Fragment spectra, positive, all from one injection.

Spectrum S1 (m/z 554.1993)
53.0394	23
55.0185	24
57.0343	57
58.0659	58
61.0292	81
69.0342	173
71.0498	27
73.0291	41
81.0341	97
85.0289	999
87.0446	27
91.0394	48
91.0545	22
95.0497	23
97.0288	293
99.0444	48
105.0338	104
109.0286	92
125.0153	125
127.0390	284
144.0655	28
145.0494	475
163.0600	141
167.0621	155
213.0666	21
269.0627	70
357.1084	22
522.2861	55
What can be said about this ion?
Ranked ion formulas (unconfirmed): C22H37NO13P+ 0.65. Under C22H37NO13P+: assigned ions: 163.0600 C6H11O5+, 145.0494 C6H9O4+, 127.0390 C6H7O3+, 109.0286 C6H5O2+, 105.0338 C7H5O+, 99.0444 C5H7O2+, 97.0288 C5H5O2+, 91.0394 C3H7O3+, 85.0289 C4H5O2+, 81.0341 C5H5O+, 73.0291 C3H5O2+, 69.0342 C4H5O+, 61.0292 C2H5O2+, 57.0343 C3H5O+. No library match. CE 27.5.

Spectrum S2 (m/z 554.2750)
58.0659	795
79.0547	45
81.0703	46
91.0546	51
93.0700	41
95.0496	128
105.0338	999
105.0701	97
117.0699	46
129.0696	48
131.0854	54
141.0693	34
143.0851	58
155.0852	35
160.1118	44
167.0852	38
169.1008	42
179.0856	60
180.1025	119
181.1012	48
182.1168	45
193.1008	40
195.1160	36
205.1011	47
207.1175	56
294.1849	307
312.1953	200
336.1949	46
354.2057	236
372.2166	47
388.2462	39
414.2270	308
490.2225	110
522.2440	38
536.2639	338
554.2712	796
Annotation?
Precursor loses H2O to 536.2639. Fragments with one fitting formula: 143.0851 C11H11+, 131.0854 C10H11+, 105.0701 C8H9+, 95.0496 C6H7O+, 91.0546 C7H7+. No confident formula. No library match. CE 27.5.

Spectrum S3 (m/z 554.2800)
55.0550	218	C4H7+
57.0343	166	C3H5O+
61.0291	143	C2H5O2+
69.0342	515	C4H5O+
73.0291	543	C3H5O2+
79.0548	128	C6H7+
83.0496	204	C5H7O+
85.0289	921	C4H5O2+
91.0546	193	C7H7+
93.0703	138	C7H9+
95.0859	160	C7H11+
97.0288	720	C5H5O2+
99.0442	214	C5H7O2+
105.0702	509	C8H9+
107.0858	243	C8H11+
109.1017	168	C8H13+
115.0391	289	C5H7O3+
119.0856	640	C9H11+
121.1011	177	C9H13+
127.0388	299	C6H7O3+
133.0494	355	C5H9O4+
133.1008	218	C10H13+
135.1168	131	C10H15+
137.1325	224	C10H17+
145.0495	397	C6H9O4+
147.1167	234	C11H15+
149.0960	305	C10H13O+
159.1166	164	C12H15+
161.1324	679	C12H17+
163.0600	246	C6H11O5+
171.1168	153	C13H15+
189.1270	700	C13H17O+
207.1378	999	C13H19O2+
225.1483	623	C13H21O3+
259.0783	245
295.1006	165	C21H13NO+•
Best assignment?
Best ion formula, uncertain: C24H44NO13+. CE 27.5.

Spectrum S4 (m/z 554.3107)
56.0503	28	C3H6N+
58.0659	125	C3H8N+
67.0550	16	C5H7+
72.0816	14	C4H10N+
79.0549	18	C6H7+
84.0813	13	C5H10N+
85.0289	26	C4H5O2+
91.0547	35	C7H7+
93.0703	15	C7H9+
95.0498	30	C6H7O+
98.0967	45	C6H12N+
105.0339	142	C7H5O+
105.0703	25	C8H9+
108.0809	42	C7H10N+
117.0701	21	C9H9+
122.0967	44	C8H12N+
124.1124	21	C8H14N+
127.0396	15	C6H7O3+
128.0620	14
129.0700	22	C10H9+
131.0857	22	C10H11+
141.0703	17	C11H9+
143.0855	27	C11H11+
145.1007	12	C11H13+
155.0855	28	C12H11+
165.0692	13	C13H9+
167.0857	15	C13H11+
169.1011	15	C13H13+
179.0856	22	C14H11+
181.1011	17	C14H13+
225.1275	16	C16H17O+
269.0631	109
309.0370	16
400.2489	27	C24H34NO4+
522.2846	163	C31H40NO6+
554.3107	999	C32H44NO7+ (precursor)
Annotation?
Best ion formula, uncertain: C32H44NO7+. CE 27.5.

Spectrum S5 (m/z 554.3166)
55.0550	36
67.0550	24
69.0343	31
69.0705	80	C5H9+
79.0549	33
81.0704	84	C6H9+
83.0861	45	C6H11+
85.0289	162	C4H5O2+
85.0652	20
93.0704	81	C7H9+
95.0859	183	C7H11+
97.0289	38
97.1015	32
99.0807	65	C6H11O+
105.0701	26
107.0858	235	C8H11+
109.1015	50	C8H13+
111.0807	42	C7H11O+
121.1013	385	C9H13+
125.0959	40	C8H13O+
127.0391	38
135.1166	81	C10H15+
137.1323	42	C10H17+
145.0494	70	C6H9O4+
149.1324	29
163.0596	41	C6H11O5+
177.1636	999	C13H21+
178.1673	24
195.1742	213	C13H23O+
213.1846	367	C13H25O2+
Annotation?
Tentatively CC1=C(CCC(C)OC2OC(CO)C(O)C(O)C2O)C(C)(C)CC(OC2OC(CO)C(O)C(O)C2O)C1 or a related isomer (C25H44O12, [M+NH4]+). CE 27.5.

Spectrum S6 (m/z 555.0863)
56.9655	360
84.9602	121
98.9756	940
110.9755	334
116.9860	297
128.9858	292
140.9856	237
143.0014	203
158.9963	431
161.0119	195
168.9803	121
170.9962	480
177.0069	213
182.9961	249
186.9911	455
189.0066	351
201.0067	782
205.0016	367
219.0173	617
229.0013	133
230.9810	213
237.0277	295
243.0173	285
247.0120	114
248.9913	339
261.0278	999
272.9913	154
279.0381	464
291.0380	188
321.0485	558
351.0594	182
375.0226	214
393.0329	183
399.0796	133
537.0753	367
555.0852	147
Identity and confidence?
Precursor loses H2O to 537.0753, C6H10O5 to 393.0329, C6H12O6 to 375.0226, C12H20O10 to 230.9810. Ranked ion formulas (unconfirmed): C24H24N2NaO8S2+ 0.42. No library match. CE 27.5.

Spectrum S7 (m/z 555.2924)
55.0550	24	C4H7+
56.9657	14
57.0342	15	C3H5O+
57.0706	24	C4H9+
66.9455	15
67.0550	70	C5H7+
69.0338	16	C4H5O+
69.0706	36	C5H9+
71.0859	18	C5H11+
79.0550	21	C6H7+
81.0705	75	C6H9+
83.0860	20	C6H11+
85.0655	16	C5H9O+
91.0547	23	C7H7+
93.0703	31	C7H9+
95.0497	27	C6H7O+
98.9757	20
98.9848	26
105.0702	39	C8H9+
107.0856	17	C8H11+
109.0649	21	C7H9O+
109.1014	68	C8H13+
116.9865	18
119.0859	30	C9H11+
131.0852	17	C10H11+
133.1012	29	C10H13+
145.1016	18	C11H13+
155.0100	37
192.9595	14
229.1433	32	C12H21O4+
277.0823	15
313.2737	21	C19H37O3+
319.1946	19
337.2060	21
548.6514	17
555.2914	999	C30H44NaO8+ (precursor)
What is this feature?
Best ion formula, uncertain: C30H44NaO8+. CE 27.5.

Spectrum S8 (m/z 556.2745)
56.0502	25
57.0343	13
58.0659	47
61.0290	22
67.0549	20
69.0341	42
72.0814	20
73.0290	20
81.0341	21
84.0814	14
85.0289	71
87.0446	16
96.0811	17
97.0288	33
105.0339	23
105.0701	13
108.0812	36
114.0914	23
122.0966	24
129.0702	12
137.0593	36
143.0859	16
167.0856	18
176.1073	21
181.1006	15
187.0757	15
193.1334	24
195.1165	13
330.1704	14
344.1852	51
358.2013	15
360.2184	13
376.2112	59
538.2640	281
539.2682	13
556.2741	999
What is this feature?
Precursor loses H2O to 538.2640, C6H12O6 to 376.2112. Ranked ion formulas (unconfirmed): C27H42NO11+ 0.89. Under C27H42NO11+: assigned ions: 538.2640 C27H40NO10+, 376.2112 C21H30NO5+, 360.2184 C21H30NO4+, 358.2013 C21H28NO4+, 344.1852 C20H26NO4+, 330.1704 C19H24NO4+, 195.1165 C15H15+, 187.0757 C12H11O2+, 181.1006 C14H13+, 176.1073 C11H14NO+, 167.0856 C13H11+, 143.0859 C11H11+, 137.0593 C8H9O2+, 129.0702 C10H9+, 122.0966 C8H12N+, 114.0914 C6H12NO+, 108.0812 C7H10N+, 105.0701 C8H9+, 105.0339 C7H5O+, 97.0288 C5H5O2+, 96.0811 C6H10N+, 87.0446 C4H7O2+, 85.0289 C4H5O2+, 84.0814 C5H10N+, 81.0341 C5H5O+, 73.0290 C3H5O2+, 72.0814 C4H10N+, 69.0341 C4H5O+, 67.0549 C5H7+, 61.0290 C2H5O2+, 58.0659 C3H8N+, 57.0343 C3H5O+, 56.0502 C3H6N+. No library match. CE 27.5.

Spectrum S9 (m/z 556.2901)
56.0503	13	C3H6N+
58.0659	71	C3H8N+
72.0815	13	C4H10N+
79.0548	15	C6H7+
85.0290	13	C4H5O2+
91.0548	37	C7H7+
93.0702	19	C7H9+
95.0496	39	C6H7O+
105.0338	231	C7H5O+
105.0701	21	C8H9+
107.0494	22	C7H7O+
108.0810	48	C7H10N+
117.0701	19	C9H9+
122.0965	86	C8H12N+
124.1121	14	C8H14N+
128.0618	14
129.0699	37	C10H9+
131.0855	25	C10H11+
141.0698	21	C11H9+
143.0853	17	C11H11+
155.0853	25	C12H11+
165.0705	17	C13H9+
167.0854	19	C13H11+
179.0853	21	C14H11+
180.9951	26
181.1008	14	C14H13+
193.1011	17	C15H13+
195.1174	14	C15H15+
207.1166	15	C16H15+
226.1435	17	C12H20NO3+
227.0005	20
398.2309	19
416.2440	19	C24H34NO5+
520.2699	38	C31H38NO6+
538.2817	43	C31H40NO7+
556.2902	999	C31H42NO8+ (precursor)
Best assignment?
Best ion formula, uncertain: C31H42NO8+. CE 27.5.
Ranked candidates for C31H41NO8 [M+H]+: 16-Epipyrohypaconitine, COCC12CCC(OC)C34C5CC6(O)C(OC)C(=O)C(C5C6OC(=O)c5ccccc5)C(C(OC)C13)C4N(C)C2 (0.14) | none of these (0.86)

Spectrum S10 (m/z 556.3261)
58.0659	117	C3H8N+
71.0497	13	C4H7O+
72.0814	36	C4H10N+
91.0545	23	C7H7+
95.0493	25	C6H7O+
98.0969	20	C6H12N+
102.0916	26	C5H12NO+
105.0338	251	C7H5O+
105.0701	16	C8H9+
108.0810	43	C7H10N+
117.0702	13	C9H9+
122.0964	42	C8H12N+
124.1121	31	C8H14N+
128.0624	13
129.0701	24	C10H9+
141.0697	15	C11H9+
152.1069	14	C9H14NO+
154.1224	63	C9H16NO+
155.0851	12	C12H11+
165.0698	13	C13H9+
167.0853	15	C13H11+
172.1122	12	C12H14N+
174.1281	13	C12H16N+
179.0856	17	C14H11+
186.1280	16	C13H16N+
193.1012	12	C15H13+
207.1171	13	C16H15+
338.2119	19	C22H28NO2+
370.2380	23	C23H32NO3+
402.2642	52	C24H36NO4+
434.2892	43	C25H40NO5+
460.2455	42	C26H36O7+•
466.2587	12	C28H36NO5+
492.2736	108	C30H38NO5+
524.3005	57	C31H42NO6+
556.3263	999	C32H46NO7+ (precursor)
Best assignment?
Likely formula C32H45NO7 ([M+H]+, ion C32H46NO7+). Likely class: Prenol lipids. CE 27.5.
Ranked candidates for C32H45NO7 [M+H]+: CCN1CC2(COC)CCC(OC)C34C5CC6C(OC)C(O)C(OC)(C(CC23)C14)C5C6OC(=O)c1ccccc1 (0.38) | none of these (0.62)

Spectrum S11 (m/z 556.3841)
55.0550	276	C4H7+
57.0342	138	C3H5O+
67.0549	999	C5H7+
69.0705	140	C5H9+
79.0548	357	C6H7+
81.0704	435	C6H9+
83.0861	210	C6H11+
91.0546	310	C7H7+
93.0703	320	C7H9+
95.0495	471	C6H7O+
95.0857	247	C7H11+
97.1016	115	C7H13+
105.0701	251	C8H9+
107.0494	119	C7H7O+
107.0859	248	C8H11+
109.0649	90	C7H9O+
109.1013	710	C8H13+
111.0808	90	C7H11O+
117.0698	99	C9H9+
119.0857	281	C9H11+
121.1015	139	C9H13+
131.0855	155	C10H11+
133.1014	151	C10H13+
145.1008	142	C11H13+
149.0959	224	C10H13O+
159.1169	92	C12H15+
163.1117	188	C11H15O+
173.1176	232	C9H17O3+
223.1324	208	C13H19O3+
229.1432	772	C12H21O4+
275.2002	506	C18H27O2+
293.2112	194	C18H29O3+
349.2365	122	C21H33O4+
367.2462	131
503.3362	141	C30H47O6+
521.3476	391	C30H49O7+
Best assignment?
Likely formula C30H50O8 ([M+NH4]+, ion C30H54NO8+). CE 27.5.

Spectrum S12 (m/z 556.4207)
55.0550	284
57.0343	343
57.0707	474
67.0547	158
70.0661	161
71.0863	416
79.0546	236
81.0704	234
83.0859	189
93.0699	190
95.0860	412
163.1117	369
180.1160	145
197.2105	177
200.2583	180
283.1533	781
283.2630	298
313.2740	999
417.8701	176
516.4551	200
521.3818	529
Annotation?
Ranked ion formulas (unconfirmed): C31H58NO7+ 0.66. Under C31H58NO7+: fragment formulas: 521.3818 C31H53O6+, 313.2740 C19H37O3+, 283.2630 C18H35O2+, 283.1533 C15H23O5+, 163.1117 C11H15O+, 95.0860 C7H11+, 93.0699 C7H9+, 83.0859 C6H11+, 81.0704 C6H9+, 79.0546 C6H7+, 71.0863 C5H11+, 70.0661 C4H8N+, 67.0547 C5H7+, 57.0707 C4H9+, 57.0343 C3H5O+, 55.0550 C4H7+. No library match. CE 27.5.

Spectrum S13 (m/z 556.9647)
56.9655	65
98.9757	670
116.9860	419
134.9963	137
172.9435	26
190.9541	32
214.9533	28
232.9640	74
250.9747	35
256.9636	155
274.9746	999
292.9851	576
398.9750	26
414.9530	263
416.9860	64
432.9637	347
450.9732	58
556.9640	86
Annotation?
Likely inorganic or metal-containing ion. CE 27.5.

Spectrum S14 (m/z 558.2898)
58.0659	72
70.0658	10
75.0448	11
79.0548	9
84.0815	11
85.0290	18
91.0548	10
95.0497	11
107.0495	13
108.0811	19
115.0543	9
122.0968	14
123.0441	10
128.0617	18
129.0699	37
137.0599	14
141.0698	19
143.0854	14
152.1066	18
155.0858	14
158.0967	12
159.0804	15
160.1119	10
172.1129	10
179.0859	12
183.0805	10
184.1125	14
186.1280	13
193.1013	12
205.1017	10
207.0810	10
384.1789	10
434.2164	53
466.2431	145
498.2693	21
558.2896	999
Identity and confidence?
Precursor loses C2H4O2 to 498.2693. Ranked ion formulas (unconfirmed): C27H44NO11+ 0.74. Under C27H44NO11+: assigned ions: 498.2693 C25H40NO9+, 466.2431 C24H36NO8+, 207.0810 C15H11O+, 205.1017 C16H13+, 193.1013 C15H13+, 186.1280 C13H16N+, 184.1125 C13H14N+, 183.0805 C13H11O+, 179.0859 C14H11+, 172.1129 C12H14N+, 160.1119 C11H14N+, 159.0804 C11H11O+, 158.0967 C11H12N+, 155.0858 C12H11+, 152.1066 C9H14NO+, 143.0854 C11H11+, 141.0698 C11H9+, 137.0599 C8H9O2+, 129.0699 C10H9+, 123.0441 C7H7O2+, 115.0543 C9H7+, 107.0495 C7H7O+, 95.0497 C6H7O+, 91.0548 C7H7+, 85.0290 C4H5O2+, 79.0548 C6H7+, 75.0448 C3H7O2+. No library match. CE 27.5.

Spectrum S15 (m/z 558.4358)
55.0550	180	C4H7+
57.0344	174	C3H5O+
57.0707	280	C4H9+
67.0550	244	C5H7+
69.0705	74	C5H9+
70.9433	51
71.0862	217	C5H11+
79.0548	152	C6H7+
81.0341	357	C5H5O+
81.0704	245	C6H9+
83.0498	97	C5H7O+
83.0863	169	C6H11+
85.0290	154	C4H5O2+
85.1016	53	C6H13+
89.0605	42
91.0548	190	C7H7+
93.0702	84	C7H9+
95.0496	172	C6H7O+
95.0858	177	C7H11+
97.1016	52	C7H13+
105.0704	119	C8H9+
111.0809	67	C7H11O+
119.0858	144	C9H11+
121.1015	50	C9H13+
131.0858	101	C10H11+
133.1010	97	C10H13+
147.1167	55	C11H15+
157.1014	64	C12H13+
175.1118	60	C12H15O+
193.1223	412	C12H17O2+
211.1325	678	C12H19O3+
267.1587	126	C15H23O4+
285.1694	660	C15H25O5+
313.2730	999	C19H37O3+
505.3896	125	C31H53O5+
523.3997	545	C31H55O6+
What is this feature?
Best ion formula, uncertain: C31H60NO7+. CE 27.5.

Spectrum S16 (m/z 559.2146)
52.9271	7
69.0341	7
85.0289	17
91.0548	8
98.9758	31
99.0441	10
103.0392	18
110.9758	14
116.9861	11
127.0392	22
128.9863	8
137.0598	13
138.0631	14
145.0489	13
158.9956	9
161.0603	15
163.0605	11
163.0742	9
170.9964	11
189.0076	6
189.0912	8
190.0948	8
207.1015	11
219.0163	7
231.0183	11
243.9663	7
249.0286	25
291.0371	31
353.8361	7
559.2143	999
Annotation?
Fragments with one fitting formula: 127.0392 C6H7O3+, 103.0392 C4H7O3+, 99.0441 C5H7O2+, 91.0548 C7H7+, 85.0289 C4H5O2+, 69.0341 C4H5O+. Often a marker: 91.0548 (benzyl or tropylium); isomers are possible. No confident formula. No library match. CE 27.5.

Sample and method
Organism listed for the study: Aconitum carmichaelii
Instrument: Q Exactive
Title: Reference metabolome of Aconitum carmichaelii, several tissues, redundant spectra removed
